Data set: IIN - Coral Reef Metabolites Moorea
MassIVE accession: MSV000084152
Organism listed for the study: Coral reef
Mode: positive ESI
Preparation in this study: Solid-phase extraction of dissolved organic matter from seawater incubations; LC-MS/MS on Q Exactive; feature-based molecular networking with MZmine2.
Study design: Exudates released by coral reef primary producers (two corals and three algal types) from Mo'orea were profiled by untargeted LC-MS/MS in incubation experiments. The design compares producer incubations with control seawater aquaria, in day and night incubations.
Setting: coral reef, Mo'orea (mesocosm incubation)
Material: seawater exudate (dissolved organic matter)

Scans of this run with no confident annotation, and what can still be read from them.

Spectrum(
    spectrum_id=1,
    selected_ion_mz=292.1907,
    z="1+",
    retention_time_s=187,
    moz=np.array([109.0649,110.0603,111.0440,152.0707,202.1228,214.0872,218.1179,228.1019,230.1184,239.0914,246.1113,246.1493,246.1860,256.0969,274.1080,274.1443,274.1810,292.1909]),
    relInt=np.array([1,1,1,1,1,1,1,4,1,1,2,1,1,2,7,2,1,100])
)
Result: Tentative composition C17H26NO3+.

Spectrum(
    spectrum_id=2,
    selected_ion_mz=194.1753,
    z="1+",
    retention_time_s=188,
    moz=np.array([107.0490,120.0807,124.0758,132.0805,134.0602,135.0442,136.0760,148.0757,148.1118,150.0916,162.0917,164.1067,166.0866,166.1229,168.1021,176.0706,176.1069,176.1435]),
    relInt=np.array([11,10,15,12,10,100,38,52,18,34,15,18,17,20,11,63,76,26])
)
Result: No formula scored well. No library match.

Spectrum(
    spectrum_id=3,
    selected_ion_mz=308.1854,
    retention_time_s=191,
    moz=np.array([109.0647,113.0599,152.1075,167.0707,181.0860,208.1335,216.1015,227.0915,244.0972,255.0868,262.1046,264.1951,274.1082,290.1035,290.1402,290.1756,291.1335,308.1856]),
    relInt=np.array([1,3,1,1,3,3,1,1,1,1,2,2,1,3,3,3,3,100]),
    ion=["C7H9O+","C6H9O2+","C9H14NO+","C9H11O3+","C10H13O3+","C12H18NO2+","","","","","","","","","","C17H24NO3+","","C17H26NO4+ (precursor)"]
)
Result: Tentative composition C17H26NO4+. This scan alone may not settle the call.

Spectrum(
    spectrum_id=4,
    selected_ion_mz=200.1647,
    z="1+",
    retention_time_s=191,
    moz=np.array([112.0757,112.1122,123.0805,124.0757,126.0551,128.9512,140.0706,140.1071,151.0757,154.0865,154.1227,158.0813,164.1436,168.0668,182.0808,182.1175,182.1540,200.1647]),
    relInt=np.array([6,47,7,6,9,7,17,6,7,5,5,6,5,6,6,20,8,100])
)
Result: The ion is C11H22NO2+. Possibly formed in the source.

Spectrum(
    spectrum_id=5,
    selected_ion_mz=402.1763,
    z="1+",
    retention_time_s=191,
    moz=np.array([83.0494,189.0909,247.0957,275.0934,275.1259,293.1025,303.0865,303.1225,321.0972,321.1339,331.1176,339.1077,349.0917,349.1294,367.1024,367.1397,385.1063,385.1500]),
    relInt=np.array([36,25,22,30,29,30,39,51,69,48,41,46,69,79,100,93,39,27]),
    ion=["C5H7O+","C12H13O2+","","","","C15H17O6+","C16H15O6+","C17H19O5+","C16H17O7+","C17H21O6+","C18H19O6+","C16H19O8+","","C18H21O7+","","C18H23O8+","","C18H25O9+"]
)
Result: Likely formula C18H24O9 ([M+NH4]+, ion C18H28NO9+).

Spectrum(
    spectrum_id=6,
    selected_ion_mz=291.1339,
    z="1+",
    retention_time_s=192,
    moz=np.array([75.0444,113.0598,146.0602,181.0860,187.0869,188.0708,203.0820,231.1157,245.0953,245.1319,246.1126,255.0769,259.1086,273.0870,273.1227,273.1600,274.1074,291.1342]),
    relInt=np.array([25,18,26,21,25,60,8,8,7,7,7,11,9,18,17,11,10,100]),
    ion=["C3H7O2+","C6H9O2+","C9H8NO+","C10H13O3+","C11H11N2O+","C11H10NO2+","C11H11N2O2+","","","","C14H16NO3+","","C14H15N2O3+","","C15H17N2O3+","","C15H16NO4+","C15H19N2O4+ (precursor)"]
)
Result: Tentative composition C15H19N2O4+. This scan alone may not settle the call.

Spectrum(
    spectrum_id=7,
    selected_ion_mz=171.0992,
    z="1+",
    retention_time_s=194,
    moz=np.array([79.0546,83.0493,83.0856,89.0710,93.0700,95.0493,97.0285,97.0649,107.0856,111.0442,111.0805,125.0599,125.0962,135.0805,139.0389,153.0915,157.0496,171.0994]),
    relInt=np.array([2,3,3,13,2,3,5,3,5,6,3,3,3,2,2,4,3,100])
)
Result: The ion is C7H16NaO3+. This ion alone may not settle the call.

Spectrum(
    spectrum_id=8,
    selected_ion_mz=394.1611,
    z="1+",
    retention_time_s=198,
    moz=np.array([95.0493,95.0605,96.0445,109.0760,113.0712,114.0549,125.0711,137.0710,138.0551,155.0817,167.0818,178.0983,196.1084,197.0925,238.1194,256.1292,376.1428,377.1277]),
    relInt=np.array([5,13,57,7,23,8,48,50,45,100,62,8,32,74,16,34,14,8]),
    ion=["C6H7O+","C5H7N2+","C5H6NO+","C6H9N2+","C5H9N2O+","C5H8NO2+","C6H9N2O+","C7H9N2O+","C7H8NO2+","C7H11N2O2+","C8H11N2O2+","C9H12N3O+","C9H14N3O2+","C9H13N2O3+","C11H16N3O3+","C11H18N3O4+","",""]
)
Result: Tentative composition C18H24N3O7+.

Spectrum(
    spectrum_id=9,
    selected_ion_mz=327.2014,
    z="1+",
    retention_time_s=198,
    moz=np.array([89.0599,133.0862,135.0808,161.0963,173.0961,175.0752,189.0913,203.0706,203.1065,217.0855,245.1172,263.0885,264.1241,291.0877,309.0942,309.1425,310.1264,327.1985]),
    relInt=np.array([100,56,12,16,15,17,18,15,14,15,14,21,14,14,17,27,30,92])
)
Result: Fragments with one fitting formula: 133.0862 C6H13O3+, 89.0599 C4H9O2+. Possible markers: 133.0862 (polyethylene glycol unit), 89.0599 (polyethylene glycol unit). No formula scored well. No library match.

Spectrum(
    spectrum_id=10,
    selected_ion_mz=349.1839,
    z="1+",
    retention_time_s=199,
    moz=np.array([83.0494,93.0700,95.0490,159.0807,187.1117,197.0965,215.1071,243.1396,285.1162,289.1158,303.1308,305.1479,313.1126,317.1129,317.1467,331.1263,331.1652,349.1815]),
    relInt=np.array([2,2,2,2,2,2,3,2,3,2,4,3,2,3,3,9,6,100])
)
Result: Fragments with one fitting formula: 95.0490 C6H7O+, 93.0700 C7H9+, 83.0494 C5H7O+. No formula scored well. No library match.

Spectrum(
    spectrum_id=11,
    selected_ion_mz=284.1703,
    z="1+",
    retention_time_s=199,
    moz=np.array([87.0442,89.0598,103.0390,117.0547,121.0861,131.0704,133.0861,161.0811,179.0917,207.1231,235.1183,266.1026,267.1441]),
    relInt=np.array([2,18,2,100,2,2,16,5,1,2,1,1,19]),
    ion=["","C4H9O2+","","C5H9O3+","","","C6H13O3+","","","","","","C11H23O7+"]
)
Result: [M+NH4]+ of C11H22O7; best candidate, uncertain: COC(=O)COCCOCCOCCOCCO. Class: Carboxylic acids and derivatives.
Candidates for C11H22O7 [M+NH4]+, with the chance of each: 69% COC(=O)COCCOCCOCCOCCO; 31% other

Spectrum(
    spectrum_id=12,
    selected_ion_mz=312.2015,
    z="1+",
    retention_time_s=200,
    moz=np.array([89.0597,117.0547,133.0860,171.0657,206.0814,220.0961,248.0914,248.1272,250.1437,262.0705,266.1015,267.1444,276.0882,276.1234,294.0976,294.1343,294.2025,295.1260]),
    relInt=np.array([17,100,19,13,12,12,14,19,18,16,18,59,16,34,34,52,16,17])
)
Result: Tentative composition C13H30NO7+. This scan alone may not settle the call.

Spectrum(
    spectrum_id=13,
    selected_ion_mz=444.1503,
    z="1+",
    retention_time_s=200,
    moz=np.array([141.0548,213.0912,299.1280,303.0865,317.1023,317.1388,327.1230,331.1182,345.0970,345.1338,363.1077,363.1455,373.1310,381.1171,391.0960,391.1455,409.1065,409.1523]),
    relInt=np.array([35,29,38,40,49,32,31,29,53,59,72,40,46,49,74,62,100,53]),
    ion=["C7H9O3+","C14H13O2+","C18H19O4+","C16H15O6+","C17H17O6+","C18H21O5+","","C18H19O6+","C18H17O7+","","C18H19O8+","","","C18H21O9+","","","",""]
)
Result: Likely formula C19H22O11 ([M+NH4]+, ion C19H26NO11+).

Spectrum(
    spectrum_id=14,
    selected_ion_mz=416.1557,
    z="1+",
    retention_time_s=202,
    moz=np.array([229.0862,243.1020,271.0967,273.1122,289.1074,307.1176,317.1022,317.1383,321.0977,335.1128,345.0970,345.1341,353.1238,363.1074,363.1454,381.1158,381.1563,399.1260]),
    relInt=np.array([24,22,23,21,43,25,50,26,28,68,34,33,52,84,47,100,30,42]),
    ion=["","C15H15O3+","C16H15O4+","C16H17O4+","C16H17O5+","C16H19O6+","C17H17O6+","","C16H17O7+","C17H19O7+","C18H17O7+","","C17H21O8+","C18H19O8+","","","",""]
)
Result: Likely formula C18H22O10 ([M+NH4]+, ion C18H26NO10+).

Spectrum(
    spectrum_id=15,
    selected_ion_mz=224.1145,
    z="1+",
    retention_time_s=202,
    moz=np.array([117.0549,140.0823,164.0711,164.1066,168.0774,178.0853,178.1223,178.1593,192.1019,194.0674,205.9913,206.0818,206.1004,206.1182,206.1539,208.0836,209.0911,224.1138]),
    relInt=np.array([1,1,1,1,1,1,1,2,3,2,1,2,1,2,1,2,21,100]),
    ion=["","","","","C7H10N3O2+","","","","","C7H8N5O2+","","","","","","C8H10N5O2+","C8H11N5O2+•","C9H14N5O2+ (precursor)"]
)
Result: Likely formula C9H13N5O2 ([M+H]+, ion C9H14N5O2+).
